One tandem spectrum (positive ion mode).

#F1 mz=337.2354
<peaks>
    64.9782:16
    125.0212:36 (C4H6NaO3+)
    151.0739:18 (C7H12NaO2+ (loss of C11H22O2))
    165.0902:6
    235.1674:9 (C13H24NaO2+ (loss of C5H10O2))
    249.1827:34 (C14H26NaO2+ (loss of C4H8O2))
    272.1634:6
    275.2350:6 (C17H32NaO+ (loss of CH2O3))
    293.0494:6
    319.2257:20 (C18H32NaO3+ (loss of H2O))
    337.2354:100 (precursor)
</peaks>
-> C18H34NaO4+; most likely C18H34O4 as [M+Na]+. No structure assigned. Elutes at 11.3 min.

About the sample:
Sample origin: Adlercreutzia equolifaciens
Mass spectrometer: Q Exactive
Medium: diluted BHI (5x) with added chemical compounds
Time: 48 h
Extract: methanol-water (1:1)
Method: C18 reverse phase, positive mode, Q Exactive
Setting: anaerobic culture
Project: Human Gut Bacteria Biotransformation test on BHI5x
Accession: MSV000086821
